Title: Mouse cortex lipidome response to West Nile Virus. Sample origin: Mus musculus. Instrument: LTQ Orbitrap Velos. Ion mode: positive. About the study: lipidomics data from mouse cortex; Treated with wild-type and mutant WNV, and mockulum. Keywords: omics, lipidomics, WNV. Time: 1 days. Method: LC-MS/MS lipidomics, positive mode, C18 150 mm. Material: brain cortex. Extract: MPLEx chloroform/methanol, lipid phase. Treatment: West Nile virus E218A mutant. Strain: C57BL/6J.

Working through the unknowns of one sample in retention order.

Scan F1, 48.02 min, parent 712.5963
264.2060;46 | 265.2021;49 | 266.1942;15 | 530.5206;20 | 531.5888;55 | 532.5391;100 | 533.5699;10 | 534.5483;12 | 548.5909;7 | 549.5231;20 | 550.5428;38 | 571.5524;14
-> Best ion formula, uncertain: C42H80NO7+. What was isolated is the M+2 isotope of that ion.

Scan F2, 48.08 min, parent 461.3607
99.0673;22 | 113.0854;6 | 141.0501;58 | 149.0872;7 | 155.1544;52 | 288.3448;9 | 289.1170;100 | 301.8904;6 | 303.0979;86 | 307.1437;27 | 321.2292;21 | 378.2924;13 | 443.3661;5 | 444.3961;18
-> Ion formula C29H49O4+; adduct and structure open. A better scan would help confirm this. Some main peaks are unassigned, so the spectrum may be mixed.

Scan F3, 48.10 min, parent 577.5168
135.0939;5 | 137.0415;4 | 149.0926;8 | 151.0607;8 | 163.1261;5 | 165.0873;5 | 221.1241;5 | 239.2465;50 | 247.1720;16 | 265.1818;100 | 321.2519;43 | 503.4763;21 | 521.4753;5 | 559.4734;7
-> Ion formula C37H69O4+; adduct and structure open. A better scan would help confirm this.

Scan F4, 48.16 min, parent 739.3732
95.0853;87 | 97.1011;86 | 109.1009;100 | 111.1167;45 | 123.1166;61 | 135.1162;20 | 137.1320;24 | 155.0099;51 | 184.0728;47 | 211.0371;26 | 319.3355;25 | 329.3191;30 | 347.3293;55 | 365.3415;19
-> Small ions: 137.1320 C10H17+, 135.1162 C10H15+, 123.1166 C9H15+, 111.1167 C8H15+, 109.1009 C8H13+, 97.1011 C7H13+, 95.0853 C7H11+. No confident formula. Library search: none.

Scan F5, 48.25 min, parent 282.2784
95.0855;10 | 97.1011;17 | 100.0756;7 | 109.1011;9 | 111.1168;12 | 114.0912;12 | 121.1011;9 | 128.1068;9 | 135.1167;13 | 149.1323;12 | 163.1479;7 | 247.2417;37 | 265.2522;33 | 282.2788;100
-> Losses from the precursor: NH3 to 265.2522, H2O + NH3 to 247.2417. A weak lead: FA 18:1 amide, C18H35NO, [M+H]+.

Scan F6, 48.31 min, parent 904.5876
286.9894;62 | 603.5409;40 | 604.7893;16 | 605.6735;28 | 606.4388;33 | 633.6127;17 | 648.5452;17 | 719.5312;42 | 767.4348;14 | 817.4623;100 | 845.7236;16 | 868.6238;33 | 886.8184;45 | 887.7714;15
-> Best ion formula, uncertain: C47H87NO13P+.

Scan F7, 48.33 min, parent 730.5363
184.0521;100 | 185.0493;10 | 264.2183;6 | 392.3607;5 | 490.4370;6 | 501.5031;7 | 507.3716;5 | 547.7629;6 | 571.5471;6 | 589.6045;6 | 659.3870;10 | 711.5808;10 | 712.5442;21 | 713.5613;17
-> Likely the lipid PC 32:2 (C40H76NO8P, [M+H]+).

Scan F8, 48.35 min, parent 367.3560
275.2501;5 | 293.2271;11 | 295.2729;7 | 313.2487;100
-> Best ion formula, uncertain: C24H47O2+. A better scan would help confirm this. Some main peaks are unassigned, so the spectrum may be mixed.

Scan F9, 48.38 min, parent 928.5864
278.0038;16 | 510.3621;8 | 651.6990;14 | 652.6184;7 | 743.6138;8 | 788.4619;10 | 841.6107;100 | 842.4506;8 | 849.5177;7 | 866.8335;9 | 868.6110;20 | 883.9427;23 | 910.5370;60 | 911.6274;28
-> Best ion formula, uncertain: C49H87NO13P+. This ion alone may not settle the call.

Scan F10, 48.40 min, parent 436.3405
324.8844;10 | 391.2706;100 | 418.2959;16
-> Best ion formula, uncertain: C26H46NO4+. A better scan would help confirm this.

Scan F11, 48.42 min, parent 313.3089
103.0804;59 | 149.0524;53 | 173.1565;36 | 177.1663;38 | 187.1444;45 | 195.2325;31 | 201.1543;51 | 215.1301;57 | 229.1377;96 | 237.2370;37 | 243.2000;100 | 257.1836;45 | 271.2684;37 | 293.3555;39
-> Best ion formula, uncertain: C20H41O2+. Some main peaks are unassigned, so the spectrum may be mixed.

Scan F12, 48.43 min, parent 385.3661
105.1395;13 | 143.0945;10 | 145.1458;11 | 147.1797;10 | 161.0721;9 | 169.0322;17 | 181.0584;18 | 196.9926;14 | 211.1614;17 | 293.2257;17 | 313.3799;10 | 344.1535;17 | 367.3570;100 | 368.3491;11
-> Losses from the precursor: H2O to 367.3570. Best ion formula, uncertain: C24H49O3+.

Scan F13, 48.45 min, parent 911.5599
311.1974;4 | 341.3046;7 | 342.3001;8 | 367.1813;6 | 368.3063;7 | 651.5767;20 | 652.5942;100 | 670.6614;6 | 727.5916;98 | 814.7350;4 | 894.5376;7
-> Best ion formula, uncertain: C49H84O13P+. A better scan would help confirm this.

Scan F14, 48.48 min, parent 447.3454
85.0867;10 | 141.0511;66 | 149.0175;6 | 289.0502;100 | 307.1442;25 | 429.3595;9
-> Best ion formula, uncertain: C28H47O4+. A better scan would help confirm this. Some main peaks are unassigned, so the spectrum may be mixed.

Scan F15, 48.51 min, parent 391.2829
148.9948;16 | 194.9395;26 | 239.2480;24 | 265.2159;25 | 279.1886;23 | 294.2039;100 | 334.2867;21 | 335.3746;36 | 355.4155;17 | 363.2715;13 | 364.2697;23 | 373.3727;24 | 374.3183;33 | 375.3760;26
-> Best ion formula, uncertain: C24H39O4+. A better scan would help confirm this.

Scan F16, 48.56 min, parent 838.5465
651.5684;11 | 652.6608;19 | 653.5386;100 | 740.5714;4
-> Best ion formula, uncertain: C46H79NO10P+. What was isolated is the M+2 isotope of that ion.

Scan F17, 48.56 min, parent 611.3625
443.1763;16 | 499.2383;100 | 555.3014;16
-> Losses from the precursor: C4H8 to 555.3014. Best ion formula, uncertain: C40H52O3P+. Likely class: Benzene and substituted derivatives.
Possible structures for C40H51O3P [M+H]+ (probability): 0.10 CC(C)(C)c1ccc(OP(Oc2ccc(-c3ccccc3)cc2)Oc2ccc(C(C)(C)C)cc2C(C)(C)C)c(C(C)(C)C)c1 (in silico); 0.90 something else

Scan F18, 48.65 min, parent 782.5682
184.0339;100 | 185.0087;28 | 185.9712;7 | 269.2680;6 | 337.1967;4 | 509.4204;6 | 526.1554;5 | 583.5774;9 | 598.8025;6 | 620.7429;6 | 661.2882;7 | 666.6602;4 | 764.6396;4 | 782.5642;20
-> Best ion formula, uncertain: C44H81NO8P+. A better scan would help confirm this.

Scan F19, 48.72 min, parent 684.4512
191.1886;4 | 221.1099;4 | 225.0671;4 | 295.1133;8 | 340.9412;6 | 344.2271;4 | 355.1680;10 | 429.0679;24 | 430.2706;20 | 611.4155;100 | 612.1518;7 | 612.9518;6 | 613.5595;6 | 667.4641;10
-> Reads as siloxane background ion. A better scan would help confirm this.

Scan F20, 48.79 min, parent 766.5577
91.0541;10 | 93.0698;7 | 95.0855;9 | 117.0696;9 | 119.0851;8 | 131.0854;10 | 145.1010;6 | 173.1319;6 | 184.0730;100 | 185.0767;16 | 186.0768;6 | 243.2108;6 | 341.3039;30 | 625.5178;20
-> Best ion formula, uncertain: C40H81NO10P+. A better scan would help confirm this.

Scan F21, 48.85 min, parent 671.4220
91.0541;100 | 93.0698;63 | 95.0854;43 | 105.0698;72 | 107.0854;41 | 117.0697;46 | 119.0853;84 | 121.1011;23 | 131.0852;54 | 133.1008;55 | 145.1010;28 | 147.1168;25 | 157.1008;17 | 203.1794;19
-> Small ions: 133.1008 C10H13+, 131.0852 C10H11+, 119.0853 C9H11+, 117.0697 C9H9+, 105.0698 C8H9+, 95.0854 C7H11+, 93.0698 C7H9+, 91.0541 C7H7+. Formula candidates: C32H63O14+ 0.23. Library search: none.

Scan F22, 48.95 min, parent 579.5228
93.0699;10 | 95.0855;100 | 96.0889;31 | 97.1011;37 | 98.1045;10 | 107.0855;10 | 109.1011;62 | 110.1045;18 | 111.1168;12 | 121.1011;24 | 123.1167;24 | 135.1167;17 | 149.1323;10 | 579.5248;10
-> Small ions: 135.1167 C10H15+, 123.1167 C9H15+, 121.1011 C9H13+, 111.1168 C8H15+, 109.1011 C8H13+, 97.1011 C7H13+, 95.0855 C7H11+, 93.0699 C7H9+. Formula candidates: C39H67N2O+ 0.12. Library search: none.

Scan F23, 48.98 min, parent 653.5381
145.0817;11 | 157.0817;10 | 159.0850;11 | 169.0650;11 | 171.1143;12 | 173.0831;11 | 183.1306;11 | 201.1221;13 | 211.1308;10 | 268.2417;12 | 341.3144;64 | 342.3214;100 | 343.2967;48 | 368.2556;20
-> Best ion formula, uncertain: C43H71O4+. What was isolated is the M+2 isotope of that ion.

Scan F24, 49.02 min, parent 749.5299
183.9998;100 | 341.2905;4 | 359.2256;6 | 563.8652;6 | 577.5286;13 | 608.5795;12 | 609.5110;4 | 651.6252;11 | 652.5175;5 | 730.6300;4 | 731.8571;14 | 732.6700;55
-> Best ion formula, uncertain: C40H78O10P+.

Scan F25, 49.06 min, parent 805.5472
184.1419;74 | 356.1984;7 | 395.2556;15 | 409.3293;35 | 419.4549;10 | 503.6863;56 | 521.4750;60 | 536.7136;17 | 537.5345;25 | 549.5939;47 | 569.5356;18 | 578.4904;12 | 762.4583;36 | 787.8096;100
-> Best ion formula, uncertain: C45H78N2O8P+. This ion alone may not settle the call.

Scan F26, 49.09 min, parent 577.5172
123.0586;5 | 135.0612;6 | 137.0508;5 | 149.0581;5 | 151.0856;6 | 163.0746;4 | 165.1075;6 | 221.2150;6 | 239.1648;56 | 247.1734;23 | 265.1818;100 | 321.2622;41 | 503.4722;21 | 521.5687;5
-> Best ion formula, uncertain: C37H69O4+. A better scan would help confirm this.

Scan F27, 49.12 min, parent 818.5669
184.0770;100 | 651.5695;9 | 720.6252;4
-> Best ion formula, uncertain: C47H81NO8P+.

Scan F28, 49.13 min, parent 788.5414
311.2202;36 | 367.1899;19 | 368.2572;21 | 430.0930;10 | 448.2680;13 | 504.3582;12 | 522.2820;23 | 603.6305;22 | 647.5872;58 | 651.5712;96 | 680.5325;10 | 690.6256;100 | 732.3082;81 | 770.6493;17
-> Best ion formula, uncertain: C42H79NO10P+.

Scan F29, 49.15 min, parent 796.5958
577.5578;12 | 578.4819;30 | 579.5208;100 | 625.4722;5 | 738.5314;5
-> Best ion formula, uncertain: C42H85NO10P+. What was isolated is the M+2 isotope of that ion.
